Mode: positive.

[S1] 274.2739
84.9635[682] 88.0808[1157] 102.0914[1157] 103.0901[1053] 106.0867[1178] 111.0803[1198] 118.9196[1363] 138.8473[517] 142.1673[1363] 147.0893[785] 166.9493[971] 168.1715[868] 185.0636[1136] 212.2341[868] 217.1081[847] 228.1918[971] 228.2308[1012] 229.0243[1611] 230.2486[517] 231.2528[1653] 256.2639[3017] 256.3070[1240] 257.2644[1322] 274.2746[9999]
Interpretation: Composition C16H36NO2+; not identified further. Eluted at 5.6 min.

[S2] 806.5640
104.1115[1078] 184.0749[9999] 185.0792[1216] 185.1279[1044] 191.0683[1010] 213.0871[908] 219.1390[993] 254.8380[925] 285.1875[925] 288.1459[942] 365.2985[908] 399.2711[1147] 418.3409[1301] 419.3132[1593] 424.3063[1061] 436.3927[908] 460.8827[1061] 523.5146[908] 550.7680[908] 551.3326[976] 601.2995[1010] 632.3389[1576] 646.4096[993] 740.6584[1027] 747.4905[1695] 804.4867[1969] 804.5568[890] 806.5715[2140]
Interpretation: Ion formula probably C46H81NO8P+. A better scan would help confirm this. Eluted at 9.1 min.

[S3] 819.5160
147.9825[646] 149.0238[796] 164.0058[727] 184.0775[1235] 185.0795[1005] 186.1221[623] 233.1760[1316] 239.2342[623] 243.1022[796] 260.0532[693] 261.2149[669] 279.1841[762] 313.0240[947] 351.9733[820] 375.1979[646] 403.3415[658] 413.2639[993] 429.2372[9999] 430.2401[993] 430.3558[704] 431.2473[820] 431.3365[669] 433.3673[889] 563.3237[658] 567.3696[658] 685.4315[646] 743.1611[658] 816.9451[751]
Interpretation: Ion formula probably C44H77NaO10P+. Another ion of the same compound would help confirm this. Estimated probability 0.75. Eluted at 9.9 min.
Peak formulas, by exact mass: 431.3365 C24H47O6+; 429.2372 C20H39NaO6P+; 403.3415 C23H47O5+; 243.1022 C15H15O3+; 233.1760 C12H25O4+; 185.0795 C7H14NaO4+; 149.0238 C8H5O3+

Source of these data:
Sample origin: Mus musculus
Mass spectrometer: maXis
This injection: method: extraction ethanol-water (9:1); C18 positive ESI; genotype: germ free; health: healthy; extract: ethanol-water (9:1); sex: female
Data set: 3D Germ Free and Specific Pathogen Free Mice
